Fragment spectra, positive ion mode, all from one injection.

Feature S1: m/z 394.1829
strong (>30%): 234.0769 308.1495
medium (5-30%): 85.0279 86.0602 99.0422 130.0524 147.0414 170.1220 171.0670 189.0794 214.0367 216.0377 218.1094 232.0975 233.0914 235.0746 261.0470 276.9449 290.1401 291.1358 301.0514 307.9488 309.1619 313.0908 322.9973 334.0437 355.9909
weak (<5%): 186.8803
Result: Fragments with one fitting formula: 86.0602 C4H8NO+, 85.0279 C4H5O2+. Observed at 73 s.

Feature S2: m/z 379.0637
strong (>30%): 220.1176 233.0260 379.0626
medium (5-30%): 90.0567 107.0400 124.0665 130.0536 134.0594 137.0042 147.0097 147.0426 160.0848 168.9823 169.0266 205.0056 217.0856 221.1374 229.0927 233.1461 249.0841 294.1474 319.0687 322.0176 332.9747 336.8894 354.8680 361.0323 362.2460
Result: Best ion formula, uncertain: C15H16NaO10+. This scan alone may not settle the call. Observed at 73 s.

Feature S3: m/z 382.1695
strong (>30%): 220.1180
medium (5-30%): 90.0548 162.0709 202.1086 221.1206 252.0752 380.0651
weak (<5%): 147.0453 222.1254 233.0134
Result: Ion C15H28NO10+, likely [M+H]+ of C15H27NO10; structure open. This scan alone may not settle the call. Observed at 74 s.
Peaks:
  90.0548 C3H8NO2+
  220.1180 C9H18NO5+

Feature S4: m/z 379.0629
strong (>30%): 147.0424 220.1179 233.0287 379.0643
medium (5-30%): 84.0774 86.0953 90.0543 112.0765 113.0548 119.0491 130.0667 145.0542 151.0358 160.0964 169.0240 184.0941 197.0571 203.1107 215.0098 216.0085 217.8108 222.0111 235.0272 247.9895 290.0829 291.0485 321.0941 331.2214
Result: Best ion formula, uncertain: C15H16NaO10+. This scan alone may not settle the call. Observed at 74 s.

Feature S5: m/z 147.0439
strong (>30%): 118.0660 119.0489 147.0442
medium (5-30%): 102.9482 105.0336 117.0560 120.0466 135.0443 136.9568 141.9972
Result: The ion is C9H7O2+. Observed at 77 s.

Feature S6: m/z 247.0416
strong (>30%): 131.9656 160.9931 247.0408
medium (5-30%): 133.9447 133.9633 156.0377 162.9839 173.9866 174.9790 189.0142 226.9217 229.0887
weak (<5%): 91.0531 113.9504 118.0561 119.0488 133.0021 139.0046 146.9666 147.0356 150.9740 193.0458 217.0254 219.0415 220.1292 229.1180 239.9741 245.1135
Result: Best ion formula, uncertain: C8H12ClN4OS+. Observed at 78 s.

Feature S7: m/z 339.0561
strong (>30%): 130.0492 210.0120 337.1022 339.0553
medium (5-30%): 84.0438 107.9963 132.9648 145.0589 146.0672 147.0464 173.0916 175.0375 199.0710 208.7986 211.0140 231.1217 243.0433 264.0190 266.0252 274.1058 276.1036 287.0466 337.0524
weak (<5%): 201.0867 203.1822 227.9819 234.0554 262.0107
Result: Fragments with one fitting formula: 130.0492 C5H8NO3+, 84.0438 C4H6NO+. Commonly read as 84.0438 (glutamate or glutamine fragment), though other structures fit. Observed at 79 s.

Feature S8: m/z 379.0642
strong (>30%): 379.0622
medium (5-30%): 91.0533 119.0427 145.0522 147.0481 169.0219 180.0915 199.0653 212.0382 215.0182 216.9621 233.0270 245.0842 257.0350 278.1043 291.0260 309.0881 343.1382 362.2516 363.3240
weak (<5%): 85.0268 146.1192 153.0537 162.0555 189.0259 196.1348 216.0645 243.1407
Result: Best ion formula, uncertain: C15H16NaO10+. This scan alone may not settle the call. Observed at 80 s.

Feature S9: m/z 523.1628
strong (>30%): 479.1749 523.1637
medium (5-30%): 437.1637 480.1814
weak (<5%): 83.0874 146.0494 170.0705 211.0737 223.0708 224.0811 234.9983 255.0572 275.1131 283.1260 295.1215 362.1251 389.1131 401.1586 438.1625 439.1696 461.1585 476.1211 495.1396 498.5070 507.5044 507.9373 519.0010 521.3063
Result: Best ion formula, uncertain: C19H32NaO15+. This ion alone may not settle the call. Observed at 80 s.

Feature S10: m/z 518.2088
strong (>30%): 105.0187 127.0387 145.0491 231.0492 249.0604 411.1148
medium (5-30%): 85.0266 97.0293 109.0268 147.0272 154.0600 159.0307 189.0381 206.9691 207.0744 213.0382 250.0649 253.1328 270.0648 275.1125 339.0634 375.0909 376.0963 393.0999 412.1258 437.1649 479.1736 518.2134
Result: Best ion formula, uncertain: C19H36NO15+. This scan alone may not settle the call. Observed at 81 s.
Peaks:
  105.0187 C3H5O4+
  127.0387 C6H7O3+
  145.0491 C6H9O4+
  189.0381 C7H9O6+
  213.0382 C9H9O6+
  231.0492 C9H11O7+
  249.0604 C9H13O8+
  275.1125 C12H19O7+
  437.1649 C18H29O12+ loss of CH7NO3

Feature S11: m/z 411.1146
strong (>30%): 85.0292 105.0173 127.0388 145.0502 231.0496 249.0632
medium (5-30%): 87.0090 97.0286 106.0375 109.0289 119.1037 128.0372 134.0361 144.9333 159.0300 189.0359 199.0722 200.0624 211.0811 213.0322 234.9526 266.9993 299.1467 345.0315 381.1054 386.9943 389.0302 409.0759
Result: Fragments with one fitting formula: 145.0502 C7H5N4+, 127.0388 C6H7O3+, 97.0286 C5H5O2+. Observed at 81 s.

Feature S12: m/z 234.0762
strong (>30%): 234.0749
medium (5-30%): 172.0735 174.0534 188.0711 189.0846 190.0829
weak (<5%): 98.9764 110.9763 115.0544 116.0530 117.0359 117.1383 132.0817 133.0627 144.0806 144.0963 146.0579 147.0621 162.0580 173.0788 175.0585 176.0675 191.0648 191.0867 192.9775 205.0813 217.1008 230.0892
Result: Best ion formula, uncertain: C12H12NO4+. Observed at 81 s.

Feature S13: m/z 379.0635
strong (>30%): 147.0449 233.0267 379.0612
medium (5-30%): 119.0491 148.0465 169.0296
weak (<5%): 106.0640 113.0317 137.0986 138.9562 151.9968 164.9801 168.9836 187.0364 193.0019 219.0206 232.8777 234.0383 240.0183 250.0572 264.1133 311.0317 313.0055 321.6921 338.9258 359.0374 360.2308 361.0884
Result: Best ion formula, uncertain: C15H16NaO10+. This scan alone may not settle the call. Observed at 83 s.

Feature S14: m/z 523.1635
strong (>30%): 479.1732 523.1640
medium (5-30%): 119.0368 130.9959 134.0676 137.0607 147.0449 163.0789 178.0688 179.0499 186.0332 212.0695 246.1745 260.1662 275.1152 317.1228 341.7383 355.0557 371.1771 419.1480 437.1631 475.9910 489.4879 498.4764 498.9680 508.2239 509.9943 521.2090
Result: Best ion formula, uncertain: C19H32NaO15+. This ion alone may not settle the call. Observed at 83 s.

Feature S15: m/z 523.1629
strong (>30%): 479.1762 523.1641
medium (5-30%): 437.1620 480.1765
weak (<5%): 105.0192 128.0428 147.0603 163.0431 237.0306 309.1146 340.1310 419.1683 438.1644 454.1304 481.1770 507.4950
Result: Best ion formula, uncertain: C19H32NaO15+. This ion alone may not settle the call. Observed at 85 s.

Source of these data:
Species: Citrus sinensis
Instrument: maXis 4G
Preparation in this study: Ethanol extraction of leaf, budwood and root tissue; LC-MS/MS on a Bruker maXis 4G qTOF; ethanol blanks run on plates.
Sample: disease rating: 1; extract: ethanol; setting: orchard grove; genotype: rootstock 897 (Cleo x Flying Dragon Trifoliate); strain: Ruby Red scion; material: Roots
Data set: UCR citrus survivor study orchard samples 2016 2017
